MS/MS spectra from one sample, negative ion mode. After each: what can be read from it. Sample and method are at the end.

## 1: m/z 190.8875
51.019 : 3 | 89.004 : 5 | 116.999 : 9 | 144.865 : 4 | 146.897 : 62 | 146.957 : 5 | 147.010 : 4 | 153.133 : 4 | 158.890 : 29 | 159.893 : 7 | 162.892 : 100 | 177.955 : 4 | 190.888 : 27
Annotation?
Likely inorganic or metal-containing ion. Retention 2215 s. CE 21.5.

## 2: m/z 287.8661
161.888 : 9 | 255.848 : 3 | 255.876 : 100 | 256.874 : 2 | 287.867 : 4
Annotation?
Likely inorganic or metal-containing ion. A better scan would help confirm this. Retention 2214 s. CE 21.5.

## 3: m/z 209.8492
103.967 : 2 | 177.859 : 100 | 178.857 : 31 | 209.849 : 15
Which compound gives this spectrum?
Likely inorganic or metal-containing ion. A better scan would help confirm this. Retention 2211 s. CE 21.5.

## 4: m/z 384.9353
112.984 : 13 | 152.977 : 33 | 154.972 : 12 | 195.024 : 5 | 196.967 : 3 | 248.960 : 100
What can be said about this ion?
Likely inorganic or metal-containing ion. Retention 2212 s. CE 21.5.

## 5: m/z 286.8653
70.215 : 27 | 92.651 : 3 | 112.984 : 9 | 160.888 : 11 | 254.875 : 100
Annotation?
Likely inorganic or metal-containing ion. A better scan would help confirm this. Retention 2212 s. CE 21.5.

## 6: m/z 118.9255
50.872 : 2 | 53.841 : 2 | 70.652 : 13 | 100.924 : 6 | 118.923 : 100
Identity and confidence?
Likely inorganic or metal-containing ion. A better scan would help confirm this. The spectrum may be mixed. Retention 2214 s. CE 21.5.

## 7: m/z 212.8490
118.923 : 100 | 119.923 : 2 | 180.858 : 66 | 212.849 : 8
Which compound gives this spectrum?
Likely inorganic or metal-containing ion. The spectrum may be mixed. Retention 2212 s. CE 21.5.

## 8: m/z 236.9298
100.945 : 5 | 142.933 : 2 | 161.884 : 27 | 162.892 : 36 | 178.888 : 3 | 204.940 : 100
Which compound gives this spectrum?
Likely inorganic or metal-containing ion. Retention 2213 s. CE 21.5.

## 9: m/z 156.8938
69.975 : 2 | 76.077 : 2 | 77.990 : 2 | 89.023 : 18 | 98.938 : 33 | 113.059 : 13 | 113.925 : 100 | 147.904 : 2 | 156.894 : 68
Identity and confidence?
Likely inorganic or metal-containing ion. The spectrum may be mixed. Retention 2213 s. CE 21.5.

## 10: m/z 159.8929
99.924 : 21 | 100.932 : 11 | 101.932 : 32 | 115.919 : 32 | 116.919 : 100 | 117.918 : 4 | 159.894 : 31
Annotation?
Likely inorganic or metal-containing ion. The spectrum may be mixed. Retention 2216 s. CE 21.5.

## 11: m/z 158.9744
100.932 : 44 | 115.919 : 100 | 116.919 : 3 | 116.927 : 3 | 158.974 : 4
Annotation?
Likely inorganic or metal-containing ion. Retention 2216 s. CE 21.5.

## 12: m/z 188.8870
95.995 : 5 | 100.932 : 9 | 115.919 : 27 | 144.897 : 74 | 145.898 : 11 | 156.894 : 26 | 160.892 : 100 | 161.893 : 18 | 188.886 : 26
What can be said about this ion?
Likely inorganic or metal-containing ion. Retention 2212 s. CE 21.5.

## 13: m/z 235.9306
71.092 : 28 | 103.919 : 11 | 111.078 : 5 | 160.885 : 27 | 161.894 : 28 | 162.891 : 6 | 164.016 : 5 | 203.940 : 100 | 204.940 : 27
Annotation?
Likely inorganic or metal-containing ion. Retention 2212 s. CE 21.5.

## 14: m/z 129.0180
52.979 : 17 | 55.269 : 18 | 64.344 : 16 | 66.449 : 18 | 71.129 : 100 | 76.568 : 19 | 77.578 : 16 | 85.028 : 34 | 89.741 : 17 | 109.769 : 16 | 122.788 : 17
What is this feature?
Likely inorganic or metal-containing ion. A better scan would help confirm this. The spectrum may be mixed. Retention 2213 s. CE 21.5.

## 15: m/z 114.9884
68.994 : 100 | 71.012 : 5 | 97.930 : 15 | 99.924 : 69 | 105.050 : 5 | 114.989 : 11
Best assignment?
Likely inorganic or metal-containing ion. A better scan would help confirm this. The spectrum may be mixed. Retention 2213 s. CE 21.5.

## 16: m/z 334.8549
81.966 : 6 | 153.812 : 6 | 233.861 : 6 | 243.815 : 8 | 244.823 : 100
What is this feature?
Likely inorganic or metal-containing ion. Retention 2216 s. CE 21.5.

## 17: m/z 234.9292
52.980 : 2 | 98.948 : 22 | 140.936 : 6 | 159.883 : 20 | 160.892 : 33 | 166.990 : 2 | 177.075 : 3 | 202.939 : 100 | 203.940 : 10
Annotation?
Likely inorganic or metal-containing ion. Retention 2211 s. CE 21.5.

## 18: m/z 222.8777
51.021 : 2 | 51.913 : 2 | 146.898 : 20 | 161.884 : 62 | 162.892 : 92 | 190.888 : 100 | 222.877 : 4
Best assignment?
Likely inorganic or metal-containing ion. Retention 2216 s. CE 21.5.

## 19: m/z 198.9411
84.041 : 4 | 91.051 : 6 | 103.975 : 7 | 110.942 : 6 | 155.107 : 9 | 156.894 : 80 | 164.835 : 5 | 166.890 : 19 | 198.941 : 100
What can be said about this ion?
Likely inorganic or metal-containing ion. Retention 2216 s. CE 21.5.

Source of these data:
Organism or sample type: Solanum lycopersicum
Mass spectrometer: Thermo Q Exactive Plus Orbitrap
Method: C30 reversed phase, negative mode
Material: roots
Treatment: control (no waterlogging)
Strain: Moneymaker
Extract: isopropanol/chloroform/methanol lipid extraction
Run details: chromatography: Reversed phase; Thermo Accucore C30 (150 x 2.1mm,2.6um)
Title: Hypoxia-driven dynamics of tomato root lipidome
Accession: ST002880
